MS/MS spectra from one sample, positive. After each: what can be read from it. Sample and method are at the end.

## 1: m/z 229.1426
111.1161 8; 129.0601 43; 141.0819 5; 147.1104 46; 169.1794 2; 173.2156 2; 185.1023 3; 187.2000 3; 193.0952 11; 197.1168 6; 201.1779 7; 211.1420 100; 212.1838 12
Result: Tentative composition C12H21O4+. A better scan would help confirm this. Much of the strong signal is not assigned to this ion. tR 10.4 min.

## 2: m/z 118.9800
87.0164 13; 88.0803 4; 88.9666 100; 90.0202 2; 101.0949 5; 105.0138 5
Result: Reads as inorganic or metal-containing ion. A better scan would help confirm this. Estimated probability 0.78. tR 10.4 min.

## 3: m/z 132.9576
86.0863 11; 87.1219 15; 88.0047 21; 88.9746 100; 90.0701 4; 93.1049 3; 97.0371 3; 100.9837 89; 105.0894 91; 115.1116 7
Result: Reads as inorganic or metal-containing ion. A better scan would help confirm this. Estimated probability 0.77. tR 10.4 min.

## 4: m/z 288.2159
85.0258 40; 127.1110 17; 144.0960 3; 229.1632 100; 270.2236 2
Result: Tentative composition C15H30NO4+. A better scan would help confirm this. Much of the strong signal is not assigned to this ion. tR 10.4 min.

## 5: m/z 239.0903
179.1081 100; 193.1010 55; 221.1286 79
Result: Tentative composition C12H15O5+. A better scan would help confirm this. Much of the strong signal is not assigned to this ion. tR 10.4 min.

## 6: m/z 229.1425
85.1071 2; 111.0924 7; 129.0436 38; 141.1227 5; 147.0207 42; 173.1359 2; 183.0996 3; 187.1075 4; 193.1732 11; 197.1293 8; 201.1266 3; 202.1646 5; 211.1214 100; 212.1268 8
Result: Tentative composition C12H21O4+. A better scan would help confirm this. Much of the strong signal is not assigned to this ion. tR 10.4 min.

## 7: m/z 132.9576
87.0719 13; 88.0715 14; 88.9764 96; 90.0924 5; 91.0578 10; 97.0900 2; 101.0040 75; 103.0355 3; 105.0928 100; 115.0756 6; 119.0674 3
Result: Reads as inorganic or metal-containing ion. A better scan would help confirm this. Estimated probability 0.76. tR 10.4 min.

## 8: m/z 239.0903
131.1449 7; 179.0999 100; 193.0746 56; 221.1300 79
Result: Tentative composition C12H15O5+. A better scan would help confirm this. Much of the strong signal is not assigned to this ion. tR 10.5 min.

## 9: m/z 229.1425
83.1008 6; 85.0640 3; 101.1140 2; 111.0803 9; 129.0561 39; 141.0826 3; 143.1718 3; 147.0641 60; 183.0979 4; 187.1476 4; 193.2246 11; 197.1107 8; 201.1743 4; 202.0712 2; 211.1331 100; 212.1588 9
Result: Tentative composition C12H21O4+. A better scan would help confirm this. Estimated probability 0.84. tR 10.5 min.
Peaks: m/z 111.0803 C7H11O+ loss of C5H10O3; m/z 129.0561 C6H9O3+ loss of C6H12O; m/z 147.0641 C6H11O4+ loss of C6H10; m/z 211.1331 C12H19O3+ loss of H2O

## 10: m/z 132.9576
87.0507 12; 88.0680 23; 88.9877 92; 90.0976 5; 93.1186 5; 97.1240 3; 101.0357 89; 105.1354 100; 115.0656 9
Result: Reads as inorganic or metal-containing ion. A better scan would help confirm this. Estimated probability 0.76. tR 10.5 min.

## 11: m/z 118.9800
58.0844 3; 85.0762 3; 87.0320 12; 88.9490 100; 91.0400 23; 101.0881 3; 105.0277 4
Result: Reads as inorganic or metal-containing ion. A better scan would help confirm this. Estimated probability 0.78. tR 10.5 min.

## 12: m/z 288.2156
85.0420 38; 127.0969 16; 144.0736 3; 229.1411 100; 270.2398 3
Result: Tentative composition C15H30NO4+. A better scan would help confirm this. Much of the strong signal is not assigned to this ion. tR 10.5 min.

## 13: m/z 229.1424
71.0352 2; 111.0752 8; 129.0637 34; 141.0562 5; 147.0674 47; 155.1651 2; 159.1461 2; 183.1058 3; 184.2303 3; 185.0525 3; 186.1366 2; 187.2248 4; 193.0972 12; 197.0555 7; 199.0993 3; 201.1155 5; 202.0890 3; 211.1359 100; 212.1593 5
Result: Tentative composition C12H21O4+. A better scan would help confirm this. Much of the strong signal is not assigned to this ion. tR 10.5 min.

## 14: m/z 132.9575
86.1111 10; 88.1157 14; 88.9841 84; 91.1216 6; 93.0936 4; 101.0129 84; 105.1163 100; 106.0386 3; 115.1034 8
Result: Reads as inorganic or metal-containing ion. A better scan would help confirm this. Estimated probability 0.73. tR 10.5 min.

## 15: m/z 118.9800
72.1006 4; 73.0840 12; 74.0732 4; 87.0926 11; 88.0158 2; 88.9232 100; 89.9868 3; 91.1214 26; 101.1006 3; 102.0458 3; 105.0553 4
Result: Reads as inorganic or metal-containing ion. A better scan would help confirm this. Estimated probability 0.78. tR 10.5 min.

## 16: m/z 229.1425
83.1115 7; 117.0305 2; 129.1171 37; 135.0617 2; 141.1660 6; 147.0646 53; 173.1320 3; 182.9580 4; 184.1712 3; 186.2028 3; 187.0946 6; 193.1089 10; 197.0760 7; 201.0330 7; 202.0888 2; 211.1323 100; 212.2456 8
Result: Tentative composition C12H21O4+. A better scan would help confirm this. Estimated probability 0.81. tR 10.5 min.
Peaks: m/z 147.0646 C6H11O4+ loss of C6H10; m/z 187.0946 C9H15O4+ loss of C3H6; m/z 211.1323 C12H19O3+ loss of H2O

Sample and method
Sample origin: Homo sapiens
Mass spectrometer: LTQ Orbitrap Velos (Thermo Scientific)
Material: maternal plasma
Data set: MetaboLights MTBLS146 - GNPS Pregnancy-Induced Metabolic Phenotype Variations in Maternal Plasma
